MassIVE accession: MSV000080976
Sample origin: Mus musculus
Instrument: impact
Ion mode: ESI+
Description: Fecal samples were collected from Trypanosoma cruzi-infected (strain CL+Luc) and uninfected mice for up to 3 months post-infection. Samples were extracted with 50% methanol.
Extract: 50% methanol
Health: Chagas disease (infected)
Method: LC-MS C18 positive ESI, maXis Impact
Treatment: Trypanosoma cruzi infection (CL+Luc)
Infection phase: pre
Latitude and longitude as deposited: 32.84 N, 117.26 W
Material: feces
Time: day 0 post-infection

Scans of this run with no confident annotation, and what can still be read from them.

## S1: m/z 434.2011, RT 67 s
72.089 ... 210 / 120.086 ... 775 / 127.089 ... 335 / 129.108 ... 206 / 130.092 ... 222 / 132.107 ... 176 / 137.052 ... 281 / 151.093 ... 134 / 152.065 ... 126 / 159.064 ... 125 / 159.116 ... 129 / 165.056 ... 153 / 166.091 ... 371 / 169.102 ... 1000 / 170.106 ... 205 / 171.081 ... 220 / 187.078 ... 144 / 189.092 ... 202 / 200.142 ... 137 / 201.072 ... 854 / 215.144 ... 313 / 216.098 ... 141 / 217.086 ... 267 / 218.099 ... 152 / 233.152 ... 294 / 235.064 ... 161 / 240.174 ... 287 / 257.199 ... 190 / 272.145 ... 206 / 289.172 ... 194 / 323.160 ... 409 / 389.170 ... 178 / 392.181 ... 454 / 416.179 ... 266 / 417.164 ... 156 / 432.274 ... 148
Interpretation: Neutral losses: C6H10O5 to 272.145.

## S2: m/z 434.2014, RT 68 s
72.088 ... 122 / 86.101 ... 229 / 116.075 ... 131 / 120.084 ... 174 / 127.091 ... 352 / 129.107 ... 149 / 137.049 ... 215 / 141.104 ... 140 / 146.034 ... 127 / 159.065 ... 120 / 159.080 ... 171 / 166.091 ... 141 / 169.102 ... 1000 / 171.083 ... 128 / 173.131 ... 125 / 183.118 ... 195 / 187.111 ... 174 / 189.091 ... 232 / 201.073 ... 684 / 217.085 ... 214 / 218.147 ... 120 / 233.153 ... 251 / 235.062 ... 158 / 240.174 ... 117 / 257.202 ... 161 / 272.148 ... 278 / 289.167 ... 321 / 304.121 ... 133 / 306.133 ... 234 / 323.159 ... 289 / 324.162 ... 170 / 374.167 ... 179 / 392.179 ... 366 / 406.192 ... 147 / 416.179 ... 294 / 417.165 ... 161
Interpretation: Neutral losses: C6H10O5 to 272.148.

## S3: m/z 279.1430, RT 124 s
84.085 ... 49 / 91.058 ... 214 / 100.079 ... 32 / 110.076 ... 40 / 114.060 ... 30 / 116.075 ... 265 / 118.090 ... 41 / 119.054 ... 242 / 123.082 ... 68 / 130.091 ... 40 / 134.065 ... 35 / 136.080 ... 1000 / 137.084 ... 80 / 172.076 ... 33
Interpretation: Ion formula probably C12H23O7+. The call may need more than this one scan. Some main peaks are unassigned, so the spectrum may be mixed.

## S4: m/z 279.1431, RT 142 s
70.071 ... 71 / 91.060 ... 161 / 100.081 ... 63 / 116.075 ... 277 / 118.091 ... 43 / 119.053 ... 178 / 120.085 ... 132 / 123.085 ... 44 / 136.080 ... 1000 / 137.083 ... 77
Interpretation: Ion formula probably C12H23O7+. The call may need more than this one scan. Some main peaks are unassigned, so the spectrum may be mixed.

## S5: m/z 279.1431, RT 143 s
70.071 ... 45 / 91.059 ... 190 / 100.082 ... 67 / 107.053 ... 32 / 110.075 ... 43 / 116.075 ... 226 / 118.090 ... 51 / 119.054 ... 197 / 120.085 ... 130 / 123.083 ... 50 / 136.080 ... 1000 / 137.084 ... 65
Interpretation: Ion formula probably C12H23O7+. The call may need more than this one scan. Some main peaks are unassigned, so the spectrum may be mixed.

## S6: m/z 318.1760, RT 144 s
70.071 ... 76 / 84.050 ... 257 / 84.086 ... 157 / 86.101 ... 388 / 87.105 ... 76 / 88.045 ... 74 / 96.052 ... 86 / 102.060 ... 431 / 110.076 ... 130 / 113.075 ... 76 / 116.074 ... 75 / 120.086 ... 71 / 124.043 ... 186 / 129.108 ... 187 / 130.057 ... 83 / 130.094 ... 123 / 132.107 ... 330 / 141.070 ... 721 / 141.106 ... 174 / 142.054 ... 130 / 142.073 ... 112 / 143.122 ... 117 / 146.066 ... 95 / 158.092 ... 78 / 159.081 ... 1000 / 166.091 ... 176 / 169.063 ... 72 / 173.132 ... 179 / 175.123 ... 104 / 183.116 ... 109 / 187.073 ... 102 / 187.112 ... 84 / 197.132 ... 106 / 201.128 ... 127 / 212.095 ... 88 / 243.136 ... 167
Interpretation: Probably not a sample metabolite as such: calcium adduct ion, CaC17H28NO2+. Estimated probability 0.58.

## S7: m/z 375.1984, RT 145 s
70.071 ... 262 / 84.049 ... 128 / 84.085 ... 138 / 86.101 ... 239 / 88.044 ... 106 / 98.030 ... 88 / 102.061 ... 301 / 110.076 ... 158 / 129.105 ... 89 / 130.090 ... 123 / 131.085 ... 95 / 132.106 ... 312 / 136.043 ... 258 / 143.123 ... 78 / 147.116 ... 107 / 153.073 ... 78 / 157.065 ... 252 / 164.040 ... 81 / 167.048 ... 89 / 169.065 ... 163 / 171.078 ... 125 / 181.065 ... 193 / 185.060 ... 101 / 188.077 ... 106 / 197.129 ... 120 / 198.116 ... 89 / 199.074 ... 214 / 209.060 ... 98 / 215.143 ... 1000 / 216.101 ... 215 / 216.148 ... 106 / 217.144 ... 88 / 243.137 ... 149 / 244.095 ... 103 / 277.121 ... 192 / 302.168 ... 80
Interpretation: Probably not a sample metabolite as such: calcium adduct ion, CaC16H34N3O2Cl+. Estimated probability 0.60.

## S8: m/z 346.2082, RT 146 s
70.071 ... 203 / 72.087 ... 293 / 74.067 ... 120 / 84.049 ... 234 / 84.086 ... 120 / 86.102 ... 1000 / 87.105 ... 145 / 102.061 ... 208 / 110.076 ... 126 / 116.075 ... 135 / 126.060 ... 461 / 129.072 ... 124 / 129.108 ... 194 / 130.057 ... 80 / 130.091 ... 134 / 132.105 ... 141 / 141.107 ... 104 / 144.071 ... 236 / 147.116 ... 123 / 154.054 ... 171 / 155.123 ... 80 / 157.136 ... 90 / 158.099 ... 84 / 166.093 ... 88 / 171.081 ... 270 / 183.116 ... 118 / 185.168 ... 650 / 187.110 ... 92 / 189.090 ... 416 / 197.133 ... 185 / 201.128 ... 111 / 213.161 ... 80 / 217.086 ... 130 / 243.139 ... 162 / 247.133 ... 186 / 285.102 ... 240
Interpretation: Ion formula probably C17H29N3NaO3+. This ion alone may not settle the call. Some main peaks are unassigned, so the spectrum may be mixed.

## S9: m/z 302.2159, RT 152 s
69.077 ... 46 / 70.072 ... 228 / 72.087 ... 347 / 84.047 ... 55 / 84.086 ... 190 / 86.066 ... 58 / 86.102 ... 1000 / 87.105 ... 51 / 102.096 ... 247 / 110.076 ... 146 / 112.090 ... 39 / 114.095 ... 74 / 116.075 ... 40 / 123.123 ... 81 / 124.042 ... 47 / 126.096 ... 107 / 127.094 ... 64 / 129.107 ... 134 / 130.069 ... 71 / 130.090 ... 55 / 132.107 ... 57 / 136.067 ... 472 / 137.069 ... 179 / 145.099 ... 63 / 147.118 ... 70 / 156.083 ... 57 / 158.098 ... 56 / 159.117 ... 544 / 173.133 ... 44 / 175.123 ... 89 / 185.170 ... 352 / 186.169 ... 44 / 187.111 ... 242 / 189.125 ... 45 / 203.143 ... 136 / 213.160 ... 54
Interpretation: No annotation.

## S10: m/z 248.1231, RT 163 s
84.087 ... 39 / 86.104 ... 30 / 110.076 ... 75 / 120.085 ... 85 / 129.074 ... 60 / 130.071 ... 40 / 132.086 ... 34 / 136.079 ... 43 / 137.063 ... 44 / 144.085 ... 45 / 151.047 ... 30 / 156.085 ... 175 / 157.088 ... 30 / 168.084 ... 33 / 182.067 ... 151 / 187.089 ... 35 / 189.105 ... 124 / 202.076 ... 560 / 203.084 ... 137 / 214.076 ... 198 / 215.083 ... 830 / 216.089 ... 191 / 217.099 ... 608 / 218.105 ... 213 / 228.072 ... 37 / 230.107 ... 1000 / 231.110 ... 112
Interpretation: Reads as metal adduct ion. Estimated probability 0.51.

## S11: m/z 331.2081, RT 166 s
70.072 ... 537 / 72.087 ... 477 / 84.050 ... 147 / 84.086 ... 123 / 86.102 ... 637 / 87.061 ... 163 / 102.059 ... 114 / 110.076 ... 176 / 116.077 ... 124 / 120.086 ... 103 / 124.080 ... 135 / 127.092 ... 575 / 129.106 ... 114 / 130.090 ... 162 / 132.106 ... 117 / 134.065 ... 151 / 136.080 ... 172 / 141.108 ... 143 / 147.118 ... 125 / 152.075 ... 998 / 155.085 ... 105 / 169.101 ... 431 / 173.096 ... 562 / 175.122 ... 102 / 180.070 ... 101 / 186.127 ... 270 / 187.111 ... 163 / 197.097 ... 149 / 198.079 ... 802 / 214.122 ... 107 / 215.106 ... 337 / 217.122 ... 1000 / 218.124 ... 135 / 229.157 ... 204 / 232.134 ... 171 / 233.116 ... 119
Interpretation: Unassigned.

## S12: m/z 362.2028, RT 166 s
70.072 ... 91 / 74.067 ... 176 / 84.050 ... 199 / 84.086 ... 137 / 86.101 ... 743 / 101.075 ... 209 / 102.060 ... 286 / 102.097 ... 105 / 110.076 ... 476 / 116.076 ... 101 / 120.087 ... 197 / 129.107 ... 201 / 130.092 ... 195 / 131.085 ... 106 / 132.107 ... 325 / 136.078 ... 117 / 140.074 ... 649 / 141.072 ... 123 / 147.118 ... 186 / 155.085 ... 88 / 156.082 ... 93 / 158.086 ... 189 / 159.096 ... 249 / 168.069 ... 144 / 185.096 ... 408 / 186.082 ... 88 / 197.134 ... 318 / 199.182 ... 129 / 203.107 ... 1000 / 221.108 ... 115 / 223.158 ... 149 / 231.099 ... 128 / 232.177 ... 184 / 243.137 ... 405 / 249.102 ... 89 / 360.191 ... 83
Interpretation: No confident match or formula.

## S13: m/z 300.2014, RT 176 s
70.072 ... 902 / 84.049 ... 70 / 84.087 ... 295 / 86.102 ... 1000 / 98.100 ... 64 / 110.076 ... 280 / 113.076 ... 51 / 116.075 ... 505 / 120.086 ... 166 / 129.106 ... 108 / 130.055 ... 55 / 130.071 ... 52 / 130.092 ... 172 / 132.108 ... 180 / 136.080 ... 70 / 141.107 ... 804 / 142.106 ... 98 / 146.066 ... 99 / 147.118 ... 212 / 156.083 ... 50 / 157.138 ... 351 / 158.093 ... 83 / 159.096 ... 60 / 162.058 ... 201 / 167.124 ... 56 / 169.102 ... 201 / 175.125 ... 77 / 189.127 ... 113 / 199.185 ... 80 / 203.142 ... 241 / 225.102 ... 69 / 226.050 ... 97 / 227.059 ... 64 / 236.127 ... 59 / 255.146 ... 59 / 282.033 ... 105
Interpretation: Unknown.

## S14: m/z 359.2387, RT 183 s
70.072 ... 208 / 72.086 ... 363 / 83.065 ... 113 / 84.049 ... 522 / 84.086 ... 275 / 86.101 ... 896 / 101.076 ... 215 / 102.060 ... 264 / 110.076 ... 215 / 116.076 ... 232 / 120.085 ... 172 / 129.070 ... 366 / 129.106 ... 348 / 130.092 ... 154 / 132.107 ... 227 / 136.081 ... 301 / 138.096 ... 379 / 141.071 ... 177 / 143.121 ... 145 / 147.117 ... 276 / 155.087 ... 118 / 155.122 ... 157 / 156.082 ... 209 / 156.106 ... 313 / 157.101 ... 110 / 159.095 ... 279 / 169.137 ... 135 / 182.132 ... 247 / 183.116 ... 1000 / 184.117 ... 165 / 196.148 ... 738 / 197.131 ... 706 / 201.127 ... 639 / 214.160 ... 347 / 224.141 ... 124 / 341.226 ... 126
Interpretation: No annotation.

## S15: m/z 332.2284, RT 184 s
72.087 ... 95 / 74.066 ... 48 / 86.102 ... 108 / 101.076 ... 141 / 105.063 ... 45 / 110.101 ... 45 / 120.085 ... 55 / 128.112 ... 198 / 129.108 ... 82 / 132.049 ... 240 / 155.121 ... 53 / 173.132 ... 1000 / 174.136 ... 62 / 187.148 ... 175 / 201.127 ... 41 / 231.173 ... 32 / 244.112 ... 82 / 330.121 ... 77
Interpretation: Tentative formulas, best first: C17H34NO3S+ (score 0.09, explains 40%).
